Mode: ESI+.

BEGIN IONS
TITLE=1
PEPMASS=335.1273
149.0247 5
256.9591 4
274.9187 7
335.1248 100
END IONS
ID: Composition C19H20NaO4+; not identified further. This ion alone may not settle the call. It comes off at 495 s.

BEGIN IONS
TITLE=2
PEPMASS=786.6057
184.0724 100 C5H15NO4P+
207.9984 45 C5H7NO6P+
579.5342 24 C37H71O4+
601.5114 16
699.5028 8
699.5378 5 C40H76O7P+ loss of C4H9NO
END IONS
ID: Ion formula probably C44H85NO8P+. This scan alone may not settle the call. It comes off at 430 s.

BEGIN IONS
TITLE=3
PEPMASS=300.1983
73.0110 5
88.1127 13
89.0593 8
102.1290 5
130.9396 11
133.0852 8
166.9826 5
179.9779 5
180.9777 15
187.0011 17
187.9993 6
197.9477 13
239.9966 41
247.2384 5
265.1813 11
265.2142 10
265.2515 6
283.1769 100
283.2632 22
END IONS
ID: Fragments with one fitting formula: 102.1290 C6H16N+, 89.0593 C4H9O2+, 88.1127 C5H14N+. It comes off at 713 s.

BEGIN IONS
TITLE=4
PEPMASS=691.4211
301.1393 29 C16H22NaO4+
413.2630 100 C24H38NaO4+
691.4150 32 C40H60NaO8+ (precursor)
END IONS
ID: Ion formula probably C40H60NaO8+. This scan alone may not settle the call. It comes off at 403 s.

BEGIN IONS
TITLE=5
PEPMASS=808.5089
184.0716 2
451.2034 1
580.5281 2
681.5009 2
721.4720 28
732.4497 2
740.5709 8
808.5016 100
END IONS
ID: Ion formula probably C44H75NO10P+. This scan alone may not settle the call. It comes off at 378 s.

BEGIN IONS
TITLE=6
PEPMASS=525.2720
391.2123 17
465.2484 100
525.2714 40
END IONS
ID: Losses from the precursor: C2H4O2 to 465.2484. Ranked ion formulas (unconfirmed): C27H41O10+ (score 0.08, explains 100%). It comes off at 191 s.

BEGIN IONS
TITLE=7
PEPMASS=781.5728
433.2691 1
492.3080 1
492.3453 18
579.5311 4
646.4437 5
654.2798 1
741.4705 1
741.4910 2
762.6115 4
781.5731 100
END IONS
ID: Ion formula probably C43H83NaO8P+. This ion alone may not settle the call. It comes off at 448 s.

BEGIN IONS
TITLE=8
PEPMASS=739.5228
445.1993 4 C19H35NaO8P+
556.5079 9
579.5307 42
586.2450 7
629.2614 5
680.4987 14
739.5274 100 C40H77NaO8P+ (precursor)
END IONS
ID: Ion formula probably C40H77NaO8P+. This ion alone may not settle the call. It comes off at 445 s.

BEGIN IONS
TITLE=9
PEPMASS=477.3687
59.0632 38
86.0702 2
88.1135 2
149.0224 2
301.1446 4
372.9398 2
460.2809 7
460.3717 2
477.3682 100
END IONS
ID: Ion formula probably C28H49N2O4+. This ion alone may not settle the call. It comes off at 291 s.

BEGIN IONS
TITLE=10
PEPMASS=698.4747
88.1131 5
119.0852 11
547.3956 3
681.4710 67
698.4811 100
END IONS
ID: Fragments with one fitting formula: 88.1131 C5H14N+. Ranked ion formulas (unconfirmed): C38H69NO8P+ (score 0.29, explains 100%). It comes off at 365 s.

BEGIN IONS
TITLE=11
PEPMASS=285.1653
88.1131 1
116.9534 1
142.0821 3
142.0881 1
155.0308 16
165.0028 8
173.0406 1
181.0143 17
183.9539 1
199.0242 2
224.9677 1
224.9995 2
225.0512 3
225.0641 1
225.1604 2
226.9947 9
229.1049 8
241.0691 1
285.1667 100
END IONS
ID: Losses from the precursor: C4H8 to 229.1049. Fragments with one fitting formula: 88.1131 C5H14N+. It comes off at 598 s.

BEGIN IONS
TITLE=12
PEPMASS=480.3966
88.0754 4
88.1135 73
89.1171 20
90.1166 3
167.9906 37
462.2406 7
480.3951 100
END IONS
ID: Ion formula probably C29H52NO4+. The selected precursor is its M+2 isotope peak. It comes off at 473 s.

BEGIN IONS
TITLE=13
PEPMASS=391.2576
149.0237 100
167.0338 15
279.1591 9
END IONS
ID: Ranked ion formulas (unconfirmed): C22H35N2O4+ (score 0.49, explains 87%). It comes off at 324 s.

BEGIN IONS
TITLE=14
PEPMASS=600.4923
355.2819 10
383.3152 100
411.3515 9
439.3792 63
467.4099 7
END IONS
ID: Ranked ion formulas (unconfirmed): C38H66NO4+ (score 0.13, explains 81%). It comes off at 468 s.

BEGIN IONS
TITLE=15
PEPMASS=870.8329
579.5333 2 C37H71O4+
580.5368 11
581.5396 28
582.5417 38 C36H72NO4+
583.5455 24 C40H71O2+
870.8307 100 C57H108NO4+ (precursor)
END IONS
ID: Ion formula probably C57H108NO4+. This ion alone may not settle the call. It comes off at 656 s.

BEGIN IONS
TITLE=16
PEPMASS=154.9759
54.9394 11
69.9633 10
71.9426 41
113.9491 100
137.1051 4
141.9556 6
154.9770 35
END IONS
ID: Likely inorganic or metal-containing ion. It comes off at 480 s.

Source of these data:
Organism: Mus musculus
Strain: C57BL/6
Material: lipid standards
Run type: standard
Data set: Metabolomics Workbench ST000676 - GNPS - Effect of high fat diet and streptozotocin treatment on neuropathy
